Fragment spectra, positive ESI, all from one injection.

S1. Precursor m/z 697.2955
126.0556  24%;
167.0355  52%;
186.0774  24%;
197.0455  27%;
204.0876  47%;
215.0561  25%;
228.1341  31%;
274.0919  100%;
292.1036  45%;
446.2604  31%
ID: Small ions: 126.0556 C6H8NO2+. Observed at 1.6 min.

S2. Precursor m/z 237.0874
92.0489  15% C6H6N+ loss of C5H7NO4;
96.0386  3%;
111.0367  4%;
120.0448  100% C7H6NO+ loss of C4H7NO3;
121.0285  13% C7H5O2+ loss of C4H8N2O2;
121.0470  5%;
122.0328  4%;
146.0700  4%;
162.0553  29% C9H8NO2+ loss of C2H5NO2;
202.1156  3%
ID: Tentatively 2-[(4-acetamidobenzoyl)amino]acetic acid, CC(=O)Nc1ccc(C(=O)NCC(=O)O)cc1 (C11H12N2O4, [M+H]+). Likely class: Benzene and substituted derivatives. A better scan would help confirm this. Observed at 1.6 min.
Chance of each structure for C11H12N2O4 [M+H]+: 2-[(4-acetamidobenzoyl)amino]acetic acid, CC(=O)Nc1ccc(C(=O)NCC(=O)O)cc1, p=68%; not listed, p=32%

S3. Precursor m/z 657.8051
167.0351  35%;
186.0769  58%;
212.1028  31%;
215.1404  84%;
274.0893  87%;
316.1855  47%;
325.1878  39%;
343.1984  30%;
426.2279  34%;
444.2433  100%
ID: Not annotated. Observed at 1.7 min.

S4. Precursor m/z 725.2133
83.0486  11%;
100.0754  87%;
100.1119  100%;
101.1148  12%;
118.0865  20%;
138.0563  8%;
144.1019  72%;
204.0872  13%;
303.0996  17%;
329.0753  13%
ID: Small ions: 144.1019 C7H14NO2+, 118.0865 C5H12NO2+, 100.1119 C6H14N+. Observed at 1.7 min.

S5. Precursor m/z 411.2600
116.0697  20% C5H10NO2+;
136.0616  13%;
160.0442  11%;
162.0404  12% C5H8NO5+;
171.1504  14%;
203.1046  7%;
213.1236  100% C10H17N2O3+ loss of C10H18N2O2;
214.1270  14%;
225.1263  7% C16H17O+ loss of C4H18N4O4;
316.1825  5%
ID: Tentatively CC(C)C(N)C(=O)NC(C(=O)N1CCCC1C(=O)N1CCCC1C(=O)O)C(C)C or a related isomer (C20H34N4O5, [M+H]+). Likely class: Polypeptides. Observed at 1.7 min.
Chance of each structure for C20H34N4O5 [M+H]+: CC(C)C(N)C(=O)NC(C(=O)N1CCCC1C(=O)N1CCCC1C(=O)O)C(C)C, p=58%; not listed, p=42%

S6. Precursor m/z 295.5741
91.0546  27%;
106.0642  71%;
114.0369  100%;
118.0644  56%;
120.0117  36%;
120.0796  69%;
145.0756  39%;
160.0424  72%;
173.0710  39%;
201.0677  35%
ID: Small ions: 91.0546 C7H7+. Observed at 1.7 min.

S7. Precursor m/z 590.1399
106.0646  65% C7H8N+;
160.0436  35%;
173.0714  46% C10H9N2O+;
177.0333  38%;
201.0663  95% C11H9N2O2+;
241.0314  80%;
259.0714  80%;
298.0526  66%;
333.0889  100%;
431.1053  43% C16H23N4O6S2+ loss of C6H9NO2S
ID: Likely formula C22H31N5O8S3 ([M+H]+, ion C22H32N5O8S3+). Observed at 1.7 min.
Chance of each structure for C22H31N5O8S3 [M+H]+: CC1(C)SC(C(NC(=O)C(N)c2ccccc2)C(=O)NC(CSSCC(N)C(=O)O)C(=O)O)NC1C(=O)O (in silico), p=21%; not listed, p=79%

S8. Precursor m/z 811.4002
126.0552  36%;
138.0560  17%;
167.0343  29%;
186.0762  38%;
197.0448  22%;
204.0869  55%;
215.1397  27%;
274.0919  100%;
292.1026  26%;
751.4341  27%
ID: Small ions: 126.0552 C6H8NO2+. Observed at 1.9 min.

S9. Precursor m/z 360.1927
86.0964  15% C5H12N+;
91.0538  14% C7H7+;
106.0693  10%;
116.0701  46% C5H10NO2+;
120.0805  100% C8H10N+;
121.0851  13%;
213.1231  93% C10H17N2O3+ loss of C9H9NO;
217.1318  24%;
229.1538  20% C11H21N2O3+ loss of C8H5NO;
263.1384  15% C14H19N2O3+ loss of C5H7NO
ID: Likely formula C19H25N3O4 ([M+H]+, ion C19H26N3O4+). Observed at 1.9 min.
Chance of each structure for C19H25N3O4 [M+H]+: Phe-Pro-Pro, NC(Cc1ccccc1)C(=O)N1CCCC1C(=O)N1CCCC1C(=O)O, p=18%; Pro-Phe-Pro, O=C(NC(Cc1ccccc1)C(=O)N1CCCC1C(=O)O)C1CCCN1, p=3%; not listed, p=79%

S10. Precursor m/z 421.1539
106.0652  100% C7H8N+;
107.0683  7%;
114.0008  4%;
160.0431  13% C6H10NO2S+;
164.0529  7% C9H10NS+;
174.0553  13% C10H8NO2+;
177.1022  25% C10H13N2O+;
187.0782  4%;
192.0481  24% C10H10NOS+;
350.1155  6% C16H20N3O4S+ loss of C3H5NO
ID: Tentatively CC(N)C(=O)NC(C(=O)NC1C(=O)N2C1SC(C)(C)C2C(=O)O)c1ccccc1 or a related isomer (C19H24N4O5S, [M+H]+). Likely class: Peptidomimetics. Observed at 2.0 min.
Chance of each structure for C19H24N4O5S [M+H]+: CC(N)C(=O)NC(C(=O)NC1C(=O)N2C1SC(C)(C)C2C(=O)O)c1ccccc1, p=63%; not listed, p=37%

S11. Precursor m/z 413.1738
155.0805  22% C7H11N2O2+;
162.0916  47% C10H12NO+;
174.0914  42% C11H12NO+;
190.1237  41%;
202.1230  72% C13H16NO+;
204.1375  87% C13H18NO+;
214.1205  25%;
232.1317  96%;
234.1486  23% C14H20NO2+ loss of C5H9NO4S;
250.1438  100% C14H20NO3+ loss of C5H9NO3S
ID: Tentative composition C19H29N2O6S+. A better scan would help confirm this. Observed at 2.0 min.

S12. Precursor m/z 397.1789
137.0834  4%;
148.0759  16% C9H10NO+;
164.1072  4%;
176.1069  20% C11H14NO+;
188.1066  4% C12H14NO+;
192.1045  4%;
192.1388  27% C12H18NO+;
216.1384  23% C14H18NO+ loss of C5H11NO4S;
234.1491  100% C14H20NO2+ loss of C5H9NO3S;
235.1514  12%
ID: Tentative composition C19H29N2O5S+. Observed at 2.1 min.

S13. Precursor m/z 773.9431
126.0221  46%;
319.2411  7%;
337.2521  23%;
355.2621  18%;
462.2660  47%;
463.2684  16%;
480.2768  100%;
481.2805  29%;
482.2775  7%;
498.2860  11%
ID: Unassigned. Observed at 2.2 min.

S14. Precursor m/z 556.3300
159.1186  68%;
253.1950  94% C19H25+;
269.1894  100% C19H25O+;
367.2982  70% C26H39O+ loss of C3H11NO6S;
377.2832  74% C27H37O+ loss of C2H13NO6S;
395.2934  73% C27H39O2+ loss of C2H11NO5S;
457.3281  66%;
502.2986  94% C29H44NO4S+ loss of 3 H2O;
503.3009  85% C26H47O7S+ loss of C3H3N;
504.3148  71%
ID: Likely formula C29H49NO7S ([M+H]+, ion C29H50NO7S+). Likely class: Steroids and steroid derivatives. Observed at 2.4 min.
Chance of each structure for C29H49NO7S [M+H]+: CC(=CCCC(C)C1CCC2C3C(O)C(O)C4CC(O)CCC4(C)C3CCC12C)C(=O)NCCS(=O)(=O)O (in silico), p=7%; CC(CCCC(C)C1CCC2C3C(=O)CC4CC(O)CCC4(C)C3CC(O)C12C)C(=O)NCCS(=O)(=O)O (in silico), p=3%; not listed, p=90%

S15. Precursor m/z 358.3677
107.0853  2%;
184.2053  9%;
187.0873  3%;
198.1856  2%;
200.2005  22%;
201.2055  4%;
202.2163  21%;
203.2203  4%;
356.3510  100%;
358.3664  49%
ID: Likely formula C22H48NO2 ([M]+, ion C22H48NO2+). Observed at 2.4 min.

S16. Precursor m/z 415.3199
95.0863  39% C7H11+;
135.1179  35%;
145.1018  42% C11H13+;
147.1177  43% C11H15+;
159.1169  41% C12H15+;
161.1322  68% C12H17+;
175.1480  37% C13H19+;
201.1642  37% C15H21+;
395.2930  39%;
413.3014  100%
ID: Ion formula C27H43O3+; adduct and structure open. Likely class: Steroids and steroid derivatives. Observed at 2.6 min.

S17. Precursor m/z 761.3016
184.0732  5%;
241.1333  4% C15H17N2O+;
299.1394  100% C17H19N2O3+;
300.1428  21%;
301.1453  4%;
457.1569  4%;
475.1698  50% C23H27N2O9+;
476.1746  13%;
477.1747  3%
ID: Tentatively Bilirubin glucuronide, C=CC1=C(C)C(=Cc2[nH]c(Cc3[nH]c(C=C4NC(=O)C(C)=C4C=C)c(C)c3CCC(=O)O)c(CCC(=O)OC3OC(C(=O)O)C(O)C(O)C3O)c2C)NC1=O or a related isomer (C39H44N4O12, [M+H]+). Likely class: Tetrapyrroles and derivatives. Observed at 2.8 min.
Chance of each structure for C39H44N4O12 [M+H]+: Bilirubin glucuronide, C=CC1=C(C)C(=Cc2[nH]c(Cc3[nH]c(C=C4NC(=O)C(C)=C4C=C)c(C)c3CCC(=O)O)c(CCC(=O)OC3OC(C(=O)O)C(O)C(O)C3O)c2C)NC1=O, p=23%; mono(glucosyluronic acid)bilirubin, C=CC1=C(C)C(=Cc2[nH]c(Cc3[nH]c(C=C4NC(=O)C(C)=C4C=C)c(C)c3CCC(=O)OC3OC(C(=O)O)C(O)C(O)C3O)c(CCC(=O)O)c2C)NC1=O, p=21%; C=CC1=C(C)C(=Cc2[nH]c(Cc3[nH]c(C=C4NC(=O)C(C)=C4C=C)c(C)c3CCC(=O)O)c(CCC(=O)OC3C(O)C(O)OC(C(=O)O)C3O)c2C)NC1=O, p=3%; C=CC1=C(C)C(=Cc2[nH]c(Cc3[nH]c(C=C4NC(=O)C(C)=C4C=C)c(C)c3CCC(=O)O)c(CCC(=O)OC3C(O)OC(C(=O)O)C(O)C3O)c2C)NC1=O, p=3%; not listed, p=50%

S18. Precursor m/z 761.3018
184.0737  11%;
241.1339  11% C15H17N2O+;
299.1395  100% C17H19N2O3+;
300.1418  23%;
301.1485  3%;
457.1597  19% C23H25N2O8+;
458.1602  5%;
475.1706  96% C23H27N2O9+;
476.1740  24%;
477.1743  6%
ID: Tentatively Bilirubin glucuronide, C=CC1=C(C)C(=Cc2[nH]c(Cc3[nH]c(C=C4NC(=O)C(C)=C4C=C)c(C)c3CCC(=O)O)c(CCC(=O)OC3OC(C(=O)O)C(O)C(O)C3O)c2C)NC1=O or a related isomer (C39H44N4O12, [M+H]+). Likely class: Tetrapyrroles and derivatives. Observed at 2.9 min.
Chance of each structure for C39H44N4O12 [M+H]+: Bilirubin glucuronide, C=CC1=C(C)C(=Cc2[nH]c(Cc3[nH]c(C=C4NC(=O)C(C)=C4C=C)c(C)c3CCC(=O)O)c(CCC(=O)OC3OC(C(=O)O)C(O)C(O)C3O)c2C)NC1=O, p=23%; mono(glucosyluronic acid)bilirubin, C=CC1=C(C)C(=Cc2[nH]c(Cc3[nH]c(C=C4NC(=O)C(C)=C4C=C)c(C)c3CCC(=O)OC3OC(C(=O)O)C(O)C(O)C3O)c(CCC(=O)O)c2C)NC1=O, p=21%; C=CC1=C(C)C(=Cc2[nH]c(Cc3[nH]c(C=C4NC(=O)C(C)=C4C=C)c(C)c3CCC(=O)O)c(CCC(=O)OC3C(O)C(O)OC(C(=O)O)C3O)c2C)NC1=O, p=3%; C=CC1=C(C)C(=Cc2[nH]c(Cc3[nH]c(C=C4NC(=O)C(C)=C4C=C)c(C)c3CCC(=O)O)c(CCC(=O)OC3C(O)OC(C(=O)O)C(O)C3O)c2C)NC1=O, p=3%; not listed, p=50%

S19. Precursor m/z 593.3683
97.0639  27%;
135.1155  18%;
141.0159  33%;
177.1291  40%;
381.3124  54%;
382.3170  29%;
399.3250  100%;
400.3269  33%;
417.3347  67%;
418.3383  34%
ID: Ion formula C33H53O9+; adduct and structure open. A better scan would help confirm this. Observed at 2.9 min.

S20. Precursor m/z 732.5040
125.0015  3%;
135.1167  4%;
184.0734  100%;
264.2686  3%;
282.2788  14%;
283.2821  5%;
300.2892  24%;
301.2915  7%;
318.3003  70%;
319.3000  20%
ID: Ranked ion formulas (unconfirmed): C42H70NO9+, score 0.52. The first would be C42H69NO9 as [M+H]+. Assuming C42H70NO9+: peaks explained: 319.3000 C22H39O+, 318.3003 C18H40NO3+, 300.2892 C18H38NO2+, 282.2788 C18H36NO+. Observed at 3.1 min.

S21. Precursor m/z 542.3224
86.0973  4% C5H12N+;
91.0554  4%;
104.1066  5% C5H14NO+;
125.0005  9% C2H6O4P+;
146.9824  4%;
184.0736  100% C5H15NO4P+;
185.0782  12%;
186.0853  4%;
409.2547  5%;
481.2322  7%
ID: Likely formula C28H48NO7P ([M+H]+, ion C28H49NO7P+). Likely class: Glycerophospholipids. Observed at 3.1 min.

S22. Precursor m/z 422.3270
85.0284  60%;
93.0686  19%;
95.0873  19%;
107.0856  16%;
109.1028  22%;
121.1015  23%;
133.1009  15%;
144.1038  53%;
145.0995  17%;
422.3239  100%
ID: Ion formula C25H44NO4+; adduct and structure open. A better scan would help confirm this. Observed at 3.5 min.

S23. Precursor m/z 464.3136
95.0850  14% C7H11+;
98.9836  18% H4O4P+;
155.0123  26%;
292.2987  100% C20H38N+ loss of C3H9O6P;
293.3029  44%;
310.3097  47% C20H40NO+ loss of C3H7O5P;
311.3159  13%;
327.2834  9%;
390.2676  11%;
464.3073  10%
ID: Likely the lipid LPE O-18:2 (C23H46NO6P, [M+H]+). Observed at 3.8 min.

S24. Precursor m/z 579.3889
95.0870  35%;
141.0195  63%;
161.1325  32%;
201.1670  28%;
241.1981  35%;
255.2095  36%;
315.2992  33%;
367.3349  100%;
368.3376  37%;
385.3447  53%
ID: Ion formula C33H55O8+; adduct and structure open. Observed at 3.9 min.

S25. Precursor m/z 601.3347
98.9839  11% H4O4P+;
155.0103  18% C3H8O5P+;
173.0239  7%;
229.1546  7%;
261.0385  8% C13H9O6+;
317.0673  9%;
335.0742  8% C9H20O11P+;
341.3049  100% C21H41O3+;
342.3102  21%;
473.2645  7% C24H42O7P+ loss of C3H12O5
ID: Likely the lipid LPI 18:0 (C27H53O12P, [M+H]+). Observed at 4.0 min.

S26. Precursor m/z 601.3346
98.9837  12% H4O4P+;
155.0116  29%;
173.0202  8% C3H10O6P+;
261.0408  13%;
267.2710  11%;
268.2717  5%;
313.1548  8% C16H26O4P+;
317.0639  5%;
341.3044  100% C21H41O3+;
342.3076  22%
ID: Likely the lipid LPI 18:0 (C27H53O12P, [M+H]+). A better scan would help confirm this. Observed at 4.0 min.

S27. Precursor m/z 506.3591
86.0954  11%;
104.1081  27%;
124.9996  19% C2H6O4P+;
181.0251  30% C5H10O5P+;
182.0328  11%;
184.0746  100% C12H10NO+;
240.0999  11% C8H19NO5P+;
341.3019  19%;
504.3397  12%;
506.3602  44% C26H53NO6P+ (precursor)
ID: Likely formula C26H52NO6P ([M+H]+, ion C26H53NO6P+). Likely class: Glycerophospholipids. Observed at 4.0 min.

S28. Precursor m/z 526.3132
88.0405  10%;
98.9834  15% H4O4P+;
106.0499  6% C3H8NO3+;
155.0106  18% C3H8O5P+;
173.0217  15% C3H10O6P+;
184.0744  27%;
267.2694  9% C18H35O+;
341.3049  100% C21H41O3+ loss of C3H8NO6P;
342.3067  34%;
354.3013  14% C21H40NO3+ loss of C3H9O6P
ID: A weak lead: LPS 18:0, C24H48NO9P, [M+H]+. Observed at 4.1 min.

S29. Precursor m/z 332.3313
91.0539  82% C7H7+;
92.0375  2%;
92.0572  9%;
149.0606  3%;
240.2695  100% C16H34N+ loss of C7H8;
241.2724  19%;
332.3323  52% C23H42N+ (precursor)
ID: Ion formula C23H42N+; adduct and structure open. Likely class: Benzene and substituted derivatives. A better scan would help confirm this. Observed at 4.2 min.

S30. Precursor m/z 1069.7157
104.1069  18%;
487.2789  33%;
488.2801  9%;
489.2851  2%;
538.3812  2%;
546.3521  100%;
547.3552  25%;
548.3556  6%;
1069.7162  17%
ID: Ion formula C52H108N2NaO14P2+; adduct and structure open. Much of the strong signal is not assigned to this ion. Observed at 4.3 min.

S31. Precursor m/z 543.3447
86.0966  4%;
104.1068  30%;
146.9823  23% C2H5NaO4P+;
341.3046  20% C21H41O3+;
342.3076  3%;
443.2547  4% C21H41NaO6P+ loss of C6H12O;
487.2788  100% C23H45NaO7P+ loss of C4H8;
488.2827  14%
ID: Tentative composition C27H53NaO7P+. This ion alone may not settle the call. Observed at 4.4 min.

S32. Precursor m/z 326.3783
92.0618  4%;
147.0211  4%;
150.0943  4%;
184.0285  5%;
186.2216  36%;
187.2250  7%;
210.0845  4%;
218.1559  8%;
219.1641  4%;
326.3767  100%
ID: Tentatively Didecyl-dimethylammonium, CCCCCCCCCC[N+](C)(C)CCCCCCCCCC or a related isomer (C22H48N, [M]+). Observed at 4.4 min.

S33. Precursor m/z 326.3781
98.0978  3%;
110.0298  4%;
162.0916  3%;
184.2063  7% C12H26N+ loss of C10H22;
185.2109  4%;
186.2218  37% C12H28N+ loss of C10H20;
187.2257  5%;
206.9358  3%;
218.1543  6%;
326.3774  100% C22H48N+ (precursor)
ID: [M]+ of C22H48N; probably Didecyl-dimethylammonium, CCCCCCCCCC[N+](C)(C)CCCCCCCCCC or a near isomer. Likely class: Organonitrogen compounds. Observed at 4.4 min.
Chance of each structure for C22H48N [M]+: Didecyl-dimethylammonium, CCCCCCCCCC[N+](C)(C)CCCCCCCCCC, p=34%; not listed, p=66%

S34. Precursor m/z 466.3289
84.0822  5%;
98.9810  4%;
155.0104  14% C3H8O5P+;
184.0770  7%;
294.3150  100% C20H40N+ loss of C3H9O6P;
295.3178  16%;
312.3235  25%;
313.3263  5%;
392.2955  4%;
466.3318  7% C23H49NO6P+ (precursor)
ID: Likely the lipid LPE O-18:1 (C23H48NO6P, [M+H]+). A better scan would help confirm this. Observed at 4.5 min.

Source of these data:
Organism: Mus musculus
Instrument: impact
Genotype: ApoE knockout
Material: feces
Project: ApoE-Knockout Mice Hypoxia Antibiotics
